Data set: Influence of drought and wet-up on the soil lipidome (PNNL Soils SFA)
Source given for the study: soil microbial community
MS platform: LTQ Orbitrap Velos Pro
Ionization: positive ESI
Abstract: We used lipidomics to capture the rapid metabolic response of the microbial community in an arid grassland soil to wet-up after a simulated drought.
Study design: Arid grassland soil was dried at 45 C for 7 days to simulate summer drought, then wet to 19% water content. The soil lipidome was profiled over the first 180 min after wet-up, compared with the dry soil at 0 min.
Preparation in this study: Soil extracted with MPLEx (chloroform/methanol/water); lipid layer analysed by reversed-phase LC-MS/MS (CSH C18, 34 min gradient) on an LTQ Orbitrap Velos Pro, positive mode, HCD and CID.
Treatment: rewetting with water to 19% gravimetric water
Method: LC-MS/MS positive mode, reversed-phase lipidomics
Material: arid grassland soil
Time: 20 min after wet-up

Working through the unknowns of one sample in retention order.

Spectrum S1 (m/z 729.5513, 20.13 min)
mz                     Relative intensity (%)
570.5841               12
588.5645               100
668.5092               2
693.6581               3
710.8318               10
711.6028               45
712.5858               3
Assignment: Ion formula C40H78N2O7P+; adduct and structure open. A better scan would help confirm this.

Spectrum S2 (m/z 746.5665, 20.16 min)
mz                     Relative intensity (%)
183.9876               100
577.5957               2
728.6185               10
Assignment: Ion formula probably C41H81NO8P+.

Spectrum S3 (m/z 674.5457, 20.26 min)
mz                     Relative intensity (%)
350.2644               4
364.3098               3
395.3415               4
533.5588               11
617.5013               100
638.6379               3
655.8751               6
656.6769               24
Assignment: Likely inorganic or metal-containing ion. Estimated probability 0.65.

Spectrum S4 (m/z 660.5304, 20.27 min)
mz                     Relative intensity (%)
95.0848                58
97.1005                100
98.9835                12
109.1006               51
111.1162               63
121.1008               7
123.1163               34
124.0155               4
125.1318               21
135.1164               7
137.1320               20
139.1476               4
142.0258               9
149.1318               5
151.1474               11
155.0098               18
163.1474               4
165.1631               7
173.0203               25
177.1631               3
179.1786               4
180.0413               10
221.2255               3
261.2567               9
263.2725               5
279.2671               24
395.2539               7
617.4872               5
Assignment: Tentatively the lipid PE O-32:2 (C37H74NO6P, [M+H]+). Estimated probability 0.59.
Assigned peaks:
  617.4872 C35H70O6P+ (C2H5N lost)
  395.2539 C19H40O6P+
  279.2671 C19H35O+
  263.2725 C19H35+
  261.2567 C19H33+
  180.0413 C5H11NO4P+
  173.0203 C3H10O6P+
  165.1631 C12H21+
  155.0098 C3H8O5P+
  151.1474 C11H19+
  149.1318 C11H17+
  142.0258 C2H9NO4P+
  137.1320 C10H17+
  135.1164 C10H15+
  125.1318 C9H17+
  123.1163 C9H15+
  121.1008 C9H13+
  111.1162 C8H15+
  109.1006 C8H13+
  98.9835 H4O4P+
  97.1005 C7H13+
  95.0848 C7H11+

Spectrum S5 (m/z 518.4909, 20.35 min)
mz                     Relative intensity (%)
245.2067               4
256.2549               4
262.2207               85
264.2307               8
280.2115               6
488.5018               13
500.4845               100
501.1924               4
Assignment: Ion formula C34H64NO2+; adduct and structure open. A better scan would help confirm this.

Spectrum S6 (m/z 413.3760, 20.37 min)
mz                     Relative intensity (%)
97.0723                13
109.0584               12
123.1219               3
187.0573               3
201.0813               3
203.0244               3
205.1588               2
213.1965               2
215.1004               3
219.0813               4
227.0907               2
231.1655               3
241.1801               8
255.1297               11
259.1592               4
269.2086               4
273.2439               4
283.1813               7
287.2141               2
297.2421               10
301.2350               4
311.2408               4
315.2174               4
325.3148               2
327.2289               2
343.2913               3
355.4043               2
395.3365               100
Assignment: Ion formula probably C29H49O+. A better scan would help confirm this. Much of the strong signal is not assigned to this ion.

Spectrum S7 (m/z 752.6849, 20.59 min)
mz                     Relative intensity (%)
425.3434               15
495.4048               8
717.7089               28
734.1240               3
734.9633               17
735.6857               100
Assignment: Formula candidates: C50H90NO3+, score 0.10. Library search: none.

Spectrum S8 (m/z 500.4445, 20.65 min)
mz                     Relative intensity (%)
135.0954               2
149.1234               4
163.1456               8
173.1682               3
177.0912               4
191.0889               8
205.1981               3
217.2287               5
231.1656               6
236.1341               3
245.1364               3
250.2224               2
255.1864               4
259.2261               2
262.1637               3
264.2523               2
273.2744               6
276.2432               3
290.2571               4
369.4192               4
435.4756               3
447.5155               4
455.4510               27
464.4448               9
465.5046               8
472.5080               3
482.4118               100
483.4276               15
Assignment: Formula candidates: C33H58NO2+, score 0.17. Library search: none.

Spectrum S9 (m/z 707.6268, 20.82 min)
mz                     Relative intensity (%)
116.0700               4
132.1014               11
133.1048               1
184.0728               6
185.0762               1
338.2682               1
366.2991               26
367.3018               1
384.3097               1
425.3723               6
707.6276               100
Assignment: Formula candidates: C43H83N2O5+, score 0.75. Under C43H83N2O5+: peaks explained: 425.3723 C25H49N2O3+, 384.3097 C22H42NO4+, 366.2991 C22H40NO3+, 338.2682 C20H36NO3+, 132.1014 C6H14NO2+, 116.0700 C5H10NO2+. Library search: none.

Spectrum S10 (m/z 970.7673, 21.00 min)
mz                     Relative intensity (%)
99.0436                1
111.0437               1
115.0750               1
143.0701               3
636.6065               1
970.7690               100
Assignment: Small ions: 143.0701 C7H11O3+, 115.0750 C6H11O2+, 111.0437 C6H7O2+, 99.0436 C5H7O2+. No confident formula. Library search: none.

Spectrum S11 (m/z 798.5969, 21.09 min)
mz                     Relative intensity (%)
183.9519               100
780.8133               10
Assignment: Ion formula probably C45H85NO8P+. A better scan would help confirm this. Much of the strong signal is not assigned to this ion.

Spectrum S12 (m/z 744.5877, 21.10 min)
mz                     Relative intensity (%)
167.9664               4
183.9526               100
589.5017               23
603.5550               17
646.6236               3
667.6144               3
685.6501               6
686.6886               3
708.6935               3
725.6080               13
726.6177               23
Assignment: Ion formula probably C42H83NO7P+. A better scan would help confirm this. Much of the strong signal is not assigned to this ion.

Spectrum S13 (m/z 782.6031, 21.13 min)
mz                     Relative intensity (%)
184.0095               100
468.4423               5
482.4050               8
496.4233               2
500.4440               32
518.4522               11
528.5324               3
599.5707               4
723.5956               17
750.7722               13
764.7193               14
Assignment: Ion formula probably C45H85NO7P+. Much of the strong signal is not assigned to this ion.

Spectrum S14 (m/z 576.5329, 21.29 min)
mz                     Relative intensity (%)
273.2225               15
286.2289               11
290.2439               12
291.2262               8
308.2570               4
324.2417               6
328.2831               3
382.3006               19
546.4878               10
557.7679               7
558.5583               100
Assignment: Ion formula C37H70NO3+; adduct and structure open. A better scan would help confirm this. Much of the strong signal is not assigned to this ion.

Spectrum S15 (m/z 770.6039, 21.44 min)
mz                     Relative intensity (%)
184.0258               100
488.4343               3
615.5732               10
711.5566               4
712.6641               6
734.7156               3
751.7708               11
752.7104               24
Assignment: Ion formula probably C44H85NO7P+.

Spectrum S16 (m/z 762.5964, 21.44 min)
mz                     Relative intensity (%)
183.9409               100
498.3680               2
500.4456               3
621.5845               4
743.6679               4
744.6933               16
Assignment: Ion formula probably C42H85NO8P+. A better scan would help confirm this.

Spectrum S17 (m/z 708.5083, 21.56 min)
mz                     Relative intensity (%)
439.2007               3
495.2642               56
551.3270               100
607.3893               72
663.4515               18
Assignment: Mass differences fit C2H7N to 663.4515. Formula candidates: C44H71NO4P+, score 0.12. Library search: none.

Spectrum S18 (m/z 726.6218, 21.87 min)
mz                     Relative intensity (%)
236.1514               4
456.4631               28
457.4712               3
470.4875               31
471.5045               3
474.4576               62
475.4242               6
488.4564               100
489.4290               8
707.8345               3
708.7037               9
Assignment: Ion formula C43H84NO7+; adduct and structure open. A better scan would help confirm this.

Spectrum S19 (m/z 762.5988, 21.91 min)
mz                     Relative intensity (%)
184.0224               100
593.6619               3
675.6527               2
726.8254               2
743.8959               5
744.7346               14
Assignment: Tentatively the lipid PC 34:0 (C42H84NO8P, [M+H]+). A better scan would help confirm this. Estimated probability 0.66.
Assigned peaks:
  184.0224 C7H6NO5+
